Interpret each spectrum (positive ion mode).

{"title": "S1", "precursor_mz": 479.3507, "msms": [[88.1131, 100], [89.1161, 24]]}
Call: Ion formula probably C27H52KO4+. Another ion of the same compound would help confirm this. Some main peaks are unassigned, so the spectrum may be mixed. Retention time: 4.9 min.

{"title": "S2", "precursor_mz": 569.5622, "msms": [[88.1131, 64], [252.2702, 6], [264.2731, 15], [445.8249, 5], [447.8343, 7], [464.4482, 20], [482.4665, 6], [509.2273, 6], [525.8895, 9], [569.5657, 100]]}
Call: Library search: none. Formula candidates: C35H73N2O3+, score 0.16. By mass alone: 88.1131 C5H14N+. Retention time: 5.5 min.

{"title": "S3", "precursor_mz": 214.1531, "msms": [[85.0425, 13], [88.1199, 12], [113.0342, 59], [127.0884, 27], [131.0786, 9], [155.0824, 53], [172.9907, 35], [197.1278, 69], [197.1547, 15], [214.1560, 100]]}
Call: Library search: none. Formula: undetermined. Neutral losses: NH3 to 197.1278. By mass alone: 113.0342 C4H5N2O2+. Retention time: 6.3 min.

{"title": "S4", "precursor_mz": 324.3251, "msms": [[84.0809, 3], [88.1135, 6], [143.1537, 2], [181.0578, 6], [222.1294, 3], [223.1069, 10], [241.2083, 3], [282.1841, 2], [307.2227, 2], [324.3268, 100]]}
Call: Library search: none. Formula: undetermined. By mass alone: 84.0809 C5H10N+. Retention time: 6.3 min.

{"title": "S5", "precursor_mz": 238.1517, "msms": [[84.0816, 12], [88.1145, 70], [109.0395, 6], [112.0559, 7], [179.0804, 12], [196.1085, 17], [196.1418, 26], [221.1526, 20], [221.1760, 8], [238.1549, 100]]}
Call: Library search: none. Formula: undetermined. Neutral losses: C2H2O to 196.1418. By mass alone: 84.0816 C5H10N+. Retention time: 6.7 min.

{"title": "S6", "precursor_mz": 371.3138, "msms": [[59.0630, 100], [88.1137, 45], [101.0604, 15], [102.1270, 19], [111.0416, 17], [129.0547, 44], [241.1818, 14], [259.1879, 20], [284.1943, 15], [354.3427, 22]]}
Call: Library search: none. Formula: undetermined. By mass alone: 102.1270 C6H16N+, 101.0604 C5H9O2+. Retention time: 7.0 min.

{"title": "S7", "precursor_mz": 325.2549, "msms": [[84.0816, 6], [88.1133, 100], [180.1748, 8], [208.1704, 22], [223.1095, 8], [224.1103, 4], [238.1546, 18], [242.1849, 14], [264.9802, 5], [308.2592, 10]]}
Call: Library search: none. Formula: undetermined. By mass alone: 88.1133 C5H14N+, 84.0816 C5H10N+. Retention time: 8.1 min.

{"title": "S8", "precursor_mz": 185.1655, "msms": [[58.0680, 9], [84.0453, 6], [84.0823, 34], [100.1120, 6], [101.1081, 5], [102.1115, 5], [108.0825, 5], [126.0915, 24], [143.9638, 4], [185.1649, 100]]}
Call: Ion formula probably C10H21N2O+. This scan alone may not settle the call. Retention time: 8.5 min.

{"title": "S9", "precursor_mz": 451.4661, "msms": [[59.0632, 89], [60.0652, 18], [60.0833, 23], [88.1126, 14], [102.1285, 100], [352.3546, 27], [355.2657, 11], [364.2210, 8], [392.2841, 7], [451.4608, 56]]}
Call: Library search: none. Formula: undetermined. By mass alone: 102.1285 C6H16N+, 88.1126 C5H14N+. Retention time: 8.6 min.

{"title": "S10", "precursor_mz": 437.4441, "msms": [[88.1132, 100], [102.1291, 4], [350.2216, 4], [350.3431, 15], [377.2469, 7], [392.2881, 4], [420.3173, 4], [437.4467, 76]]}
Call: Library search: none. Formula candidates: C28H57N2O+, score 0.19. By mass alone: 88.1132 C5H14N+. Retention time: 9.7 min.

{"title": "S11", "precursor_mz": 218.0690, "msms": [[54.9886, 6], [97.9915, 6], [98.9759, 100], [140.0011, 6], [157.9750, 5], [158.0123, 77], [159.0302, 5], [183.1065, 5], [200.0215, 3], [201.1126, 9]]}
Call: Probably not a sample metabolite as such: calcium adduct ion, CaC7H16NO4+. Retention time: 9.8 min.

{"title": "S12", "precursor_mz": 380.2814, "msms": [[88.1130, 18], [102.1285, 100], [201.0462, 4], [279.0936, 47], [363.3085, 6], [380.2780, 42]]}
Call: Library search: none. Formula: undetermined. By mass alone: 102.1285 C6H16N+, 88.1130 C5H14N+. Retention time: 11.7 min.

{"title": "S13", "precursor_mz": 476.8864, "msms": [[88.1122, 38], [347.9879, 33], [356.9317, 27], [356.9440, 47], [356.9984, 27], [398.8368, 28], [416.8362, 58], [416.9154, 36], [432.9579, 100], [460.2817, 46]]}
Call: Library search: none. Formula: undetermined. By mass alone: 88.1122 C5H14N+. Retention time: 17.1 min.

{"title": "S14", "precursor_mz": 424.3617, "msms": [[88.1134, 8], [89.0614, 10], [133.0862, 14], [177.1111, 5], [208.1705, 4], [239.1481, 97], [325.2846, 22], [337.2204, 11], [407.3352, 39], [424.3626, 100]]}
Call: Likely Laureth-5, CCCCCCCCCCCCOCCOCCOCCOCCOCCO or a close isomer (C22H46O6, [M+NH4]+). Class: Organooxygen compounds. Retention time: 19.4 min.
Structure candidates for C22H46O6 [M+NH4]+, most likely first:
Laureth-5, CCCCCCCCCCCCOCCOCCOCCOCCOCCO (76%)
CCCCCCCCCCC(C)OCCOCCOCCOCCOCCO (4%)
something else (20%)
Assigned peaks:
208.1705 = C13H22NO+
239.1481 = C10H23O6+
407.3352 = C22H47O6+ (loss of NH3)
424.3626 = precursor

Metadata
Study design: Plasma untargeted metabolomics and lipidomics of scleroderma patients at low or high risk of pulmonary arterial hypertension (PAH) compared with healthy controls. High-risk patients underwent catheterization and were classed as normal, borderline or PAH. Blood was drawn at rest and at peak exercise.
Run type: standard
Method: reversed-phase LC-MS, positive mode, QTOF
Material: lipid standards
Dataset: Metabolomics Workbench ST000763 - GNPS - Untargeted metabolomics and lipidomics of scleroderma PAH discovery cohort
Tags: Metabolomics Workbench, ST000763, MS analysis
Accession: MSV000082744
